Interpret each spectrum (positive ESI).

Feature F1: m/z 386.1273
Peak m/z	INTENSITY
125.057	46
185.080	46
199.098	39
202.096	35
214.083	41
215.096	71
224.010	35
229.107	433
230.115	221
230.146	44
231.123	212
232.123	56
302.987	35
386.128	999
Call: Likely formula C18H19N5O3S ([M+H]+, ion C18H20N5O3S+). Elutes at 4.8 min.
Fragment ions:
- 125.057: C5H7N3O+•
- 185.080: C7H11N3O3+•
- 199.098: C11H11N4+
- 215.096: C8H15N4OS+
- 229.107: C12H13N4O+
- 230.115: C12H14N4O+•
- 231.123: C12H15N4O+
- 386.128: precursor

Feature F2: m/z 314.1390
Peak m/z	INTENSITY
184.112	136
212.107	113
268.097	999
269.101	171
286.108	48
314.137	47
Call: [M+H]+ of C18H19NO4, probably Coumarin 314, CCOC(=O)c1cc2cc3c4c(c2oc1=O)CCCN4CCC3. Class: Coumarins and derivatives. Elutes at 5.0 min.
Fragment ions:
- 184.112: C13H14N+
- 212.107: C14H14NO+
- 268.097: C16H14NO3+
- 286.108: C16H16NO4+
- 314.137: precursor
Structure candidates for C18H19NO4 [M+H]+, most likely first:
- Coumarin 314, CCOC(=O)c1cc2cc3c4c(c2oc1=O)CCCN4CCC3 (89%)
- something else (11%)

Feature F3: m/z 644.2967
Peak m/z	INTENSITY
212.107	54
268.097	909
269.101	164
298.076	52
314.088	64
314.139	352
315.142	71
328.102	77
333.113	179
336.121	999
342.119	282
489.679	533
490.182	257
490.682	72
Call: [2M+NH4]+ of C18H19NO4; best candidate, uncertain: Coumarin 314, CCOC(=O)c1cc2cc3c4c(c2oc1=O)CCCN4CCC3. Another ion of the same compound would help confirm this. Elutes at 5.0 min.
Fragment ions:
- 212.107: C14H14NO+
- 268.097: C16H14NO3+
- 314.088: C13H16NO8+
- 314.139: C18H20NO4+
- 328.102: C14H18NO8+
- 333.113: C21H17O4+
- 336.121: C20H18NO4+
- 342.119: C15H20NO8+

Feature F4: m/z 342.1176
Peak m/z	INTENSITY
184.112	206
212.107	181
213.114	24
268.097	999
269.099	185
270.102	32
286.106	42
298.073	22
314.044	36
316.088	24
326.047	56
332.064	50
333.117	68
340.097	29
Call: Likely metal adduct ion. Elutes at 5.0 min.

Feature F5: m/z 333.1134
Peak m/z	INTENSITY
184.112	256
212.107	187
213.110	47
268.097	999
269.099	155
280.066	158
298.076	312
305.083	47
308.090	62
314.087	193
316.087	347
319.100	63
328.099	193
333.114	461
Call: Likely metal adduct ion. Elutes at 5.0 min.

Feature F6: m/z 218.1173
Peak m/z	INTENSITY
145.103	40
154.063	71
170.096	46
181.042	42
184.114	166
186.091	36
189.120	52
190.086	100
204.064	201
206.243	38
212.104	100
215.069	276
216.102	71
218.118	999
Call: Composition C13H16NO2+; not identified further. A better scan would help confirm this. Elutes at 5.0 min.

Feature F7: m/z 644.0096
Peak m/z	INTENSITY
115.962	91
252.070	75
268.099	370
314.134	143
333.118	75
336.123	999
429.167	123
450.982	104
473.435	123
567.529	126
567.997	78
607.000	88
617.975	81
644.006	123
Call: Ion formula probably C21H20BrN9NaO5S2+. Elutes at 5.1 min.
Fragment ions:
- 115.962: C3H2NS2+
- 644.006: precursor

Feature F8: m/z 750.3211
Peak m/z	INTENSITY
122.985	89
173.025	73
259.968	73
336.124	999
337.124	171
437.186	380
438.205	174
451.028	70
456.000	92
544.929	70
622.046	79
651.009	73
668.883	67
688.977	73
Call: Formula candidates: C40H52N3O7S2+, score 0.10. Elutes at 5.2 min.

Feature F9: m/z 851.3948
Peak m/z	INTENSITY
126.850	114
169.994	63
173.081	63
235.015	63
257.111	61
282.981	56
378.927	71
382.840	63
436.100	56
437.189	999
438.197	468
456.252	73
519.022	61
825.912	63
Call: Ion formula probably C48H60NaO12+. A better scan would help confirm this. Elutes at 5.2 min.
Fragment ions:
- 173.081: C8H13O4+

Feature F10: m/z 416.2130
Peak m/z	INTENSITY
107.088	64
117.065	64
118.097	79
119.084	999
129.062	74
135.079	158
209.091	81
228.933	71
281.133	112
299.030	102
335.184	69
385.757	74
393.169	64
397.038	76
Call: By mass alone: 118.097 C4H12N3O+, 117.065 C4H9N2O2+. Elutes at 5.2 min.

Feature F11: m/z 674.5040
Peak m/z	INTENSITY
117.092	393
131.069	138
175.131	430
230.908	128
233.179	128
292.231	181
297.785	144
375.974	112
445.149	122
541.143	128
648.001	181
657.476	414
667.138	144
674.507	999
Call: Composition C33H72NO12+; not identified further. A better scan would help confirm this. Elutes at 5.3 min.

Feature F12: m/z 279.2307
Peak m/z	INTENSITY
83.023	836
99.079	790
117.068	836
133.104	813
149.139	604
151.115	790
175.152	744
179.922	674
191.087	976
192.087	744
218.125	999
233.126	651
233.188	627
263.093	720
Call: Ion formula probably C18H31O2+. A better scan would help confirm this. Elutes at 5.5 min.

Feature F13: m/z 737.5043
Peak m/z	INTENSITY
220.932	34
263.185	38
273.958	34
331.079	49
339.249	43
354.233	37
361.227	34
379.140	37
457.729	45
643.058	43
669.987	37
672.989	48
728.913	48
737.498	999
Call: Ion formula probably C36H74NaO13+. Another ion of the same compound would help confirm this. Elutes at 5.5 min.

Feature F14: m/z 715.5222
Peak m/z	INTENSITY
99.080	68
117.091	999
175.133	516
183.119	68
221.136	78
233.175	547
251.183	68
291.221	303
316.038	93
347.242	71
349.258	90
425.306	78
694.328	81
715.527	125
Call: [M+H]+ of C36H74O13, probably PPG (12), CC(O)COC(C)COC(C)COC(C)COC(C)COC(C)COC(C)COC(C)COC(C)COC(C)COC(C)COC(C)CO. Class: Organooxygen compounds. A better scan would help confirm this. Elutes at 5.5 min.
Fragment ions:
- 99.080: C6H11O+
- 117.091: C6H13O2+
- 175.133: C9H19O3+
- 233.175: C12H25O4+
- 347.242: C18H35O6+
- 349.258: C18H37O6+
- 715.527: precursor
Structure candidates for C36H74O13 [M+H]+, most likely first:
- PPG (12), CC(O)COC(C)COC(C)COC(C)COC(C)COC(C)COC(C)COC(C)COC(C)COC(C)COC(C)COC(C)CO (78%)
- something else (22%)

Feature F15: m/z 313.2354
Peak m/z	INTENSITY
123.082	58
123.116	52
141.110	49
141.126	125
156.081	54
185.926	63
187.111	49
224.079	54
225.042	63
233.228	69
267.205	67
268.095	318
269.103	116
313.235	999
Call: By mass alone: 123.116 C9H15+. Elutes at 5.6 min.

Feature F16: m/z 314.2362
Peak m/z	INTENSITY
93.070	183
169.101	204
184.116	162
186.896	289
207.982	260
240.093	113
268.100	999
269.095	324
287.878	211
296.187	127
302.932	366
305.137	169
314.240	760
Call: By mass alone: 93.070 C7H9+. Elutes at 5.6 min.

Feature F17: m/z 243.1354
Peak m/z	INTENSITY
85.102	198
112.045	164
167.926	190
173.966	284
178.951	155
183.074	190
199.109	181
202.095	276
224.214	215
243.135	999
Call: Ion formula probably C14H20NaO2+. A better scan would help confirm this. Elutes at 5.7 min.

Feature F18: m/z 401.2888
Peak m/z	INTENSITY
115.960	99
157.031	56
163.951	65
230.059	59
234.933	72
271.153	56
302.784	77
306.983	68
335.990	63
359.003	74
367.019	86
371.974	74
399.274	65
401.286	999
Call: Ion formula probably C20H42NaO6+. Another ion of the same compound would help confirm this. Elutes at 5.7 min.

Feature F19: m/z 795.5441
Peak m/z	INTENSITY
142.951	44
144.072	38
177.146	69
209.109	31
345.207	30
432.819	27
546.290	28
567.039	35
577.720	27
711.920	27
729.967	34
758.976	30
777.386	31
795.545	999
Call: Ion formula probably C39H80NaO14+. Another ion of the same compound would help confirm this. Elutes at 5.8 min.

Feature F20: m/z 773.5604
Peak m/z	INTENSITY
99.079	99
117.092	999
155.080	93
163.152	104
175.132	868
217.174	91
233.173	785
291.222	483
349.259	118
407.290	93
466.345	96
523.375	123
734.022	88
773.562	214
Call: Ion formula probably C39H81O14+. Class: Organooxygen compounds. Elutes at 5.8 min.
Fragment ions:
- 117.092: C6H13O2+
- 175.132: C9H19O3+
- 233.173: C12H25O4+
- 349.259: C18H37O6+
- 773.562: precursor
Structure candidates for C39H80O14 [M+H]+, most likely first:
- CC(O)COC(C)COC(C)COC(C)COC(C)COC(C)COC(C)COC(C)COC(C)COC(C)COC(C)COC(C)COC(C)CO (39%)
- something else (61%)

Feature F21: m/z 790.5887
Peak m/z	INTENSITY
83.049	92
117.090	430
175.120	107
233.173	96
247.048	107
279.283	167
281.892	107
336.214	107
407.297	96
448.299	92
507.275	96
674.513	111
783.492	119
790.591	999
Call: Ion formula probably C39H84NO14+. A better scan would help confirm this. Elutes at 5.8 min.

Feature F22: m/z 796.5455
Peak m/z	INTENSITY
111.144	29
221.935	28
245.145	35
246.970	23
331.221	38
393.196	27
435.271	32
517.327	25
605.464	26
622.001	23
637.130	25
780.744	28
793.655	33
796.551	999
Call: Ion formula probably C42H80NNaO9P+. Another ion of the same compound would help confirm this. Elutes at 5.8 min.

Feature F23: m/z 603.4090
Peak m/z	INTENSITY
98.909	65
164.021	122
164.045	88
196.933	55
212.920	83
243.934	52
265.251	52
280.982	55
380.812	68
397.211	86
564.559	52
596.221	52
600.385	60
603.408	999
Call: Composition C30H60NaO10+; not identified further. Another ion of the same compound would help confirm this. Elutes at 5.9 min.

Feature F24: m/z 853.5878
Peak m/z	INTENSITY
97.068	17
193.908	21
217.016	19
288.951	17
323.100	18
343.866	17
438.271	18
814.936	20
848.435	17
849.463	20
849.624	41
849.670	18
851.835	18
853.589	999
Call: Ion formula probably C42H86NaO15+. Another ion of the same compound would help confirm this. Elutes at 6.0 min.

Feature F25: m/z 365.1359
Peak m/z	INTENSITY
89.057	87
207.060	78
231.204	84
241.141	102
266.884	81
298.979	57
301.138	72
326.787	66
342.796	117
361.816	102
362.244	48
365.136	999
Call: Ion formula probably C20H22NaO5+. Another ion of the same compound would help confirm this. Elutes at 6.0 min.

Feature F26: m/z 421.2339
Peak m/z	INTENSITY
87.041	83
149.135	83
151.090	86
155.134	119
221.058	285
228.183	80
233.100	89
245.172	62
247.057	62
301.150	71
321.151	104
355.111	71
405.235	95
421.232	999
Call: Ion formula probably C18H39NaO7P+. Elutes at 6.1 min.

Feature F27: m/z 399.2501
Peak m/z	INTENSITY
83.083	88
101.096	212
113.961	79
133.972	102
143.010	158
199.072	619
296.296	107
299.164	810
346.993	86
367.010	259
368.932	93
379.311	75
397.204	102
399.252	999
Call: [M+H]+ of C18H39O7P; best candidate, uncertain: Tri(butoxyethyl)phosphate, CCCCOCCOP(=O)(OCCOCCCC)OCCOCCCC. Elutes at 6.1 min.

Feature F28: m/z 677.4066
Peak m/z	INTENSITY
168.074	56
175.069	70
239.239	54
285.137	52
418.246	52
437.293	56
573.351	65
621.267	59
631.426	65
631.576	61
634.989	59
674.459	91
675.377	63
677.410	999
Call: Ion formula probably C34H61O13+. A better scan would help confirm this. Elutes at 6.2 min.

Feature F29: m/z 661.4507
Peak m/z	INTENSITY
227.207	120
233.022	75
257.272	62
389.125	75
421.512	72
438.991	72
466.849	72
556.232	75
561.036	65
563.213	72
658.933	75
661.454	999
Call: Ion formula probably C35H65O11+. A better scan would help confirm this. Elutes at 6.2 min.

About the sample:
Study organism: Homo sapiens
MS platform: maXis
Study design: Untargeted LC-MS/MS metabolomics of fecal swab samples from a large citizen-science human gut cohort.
Data set: AmericanGut3K dataset
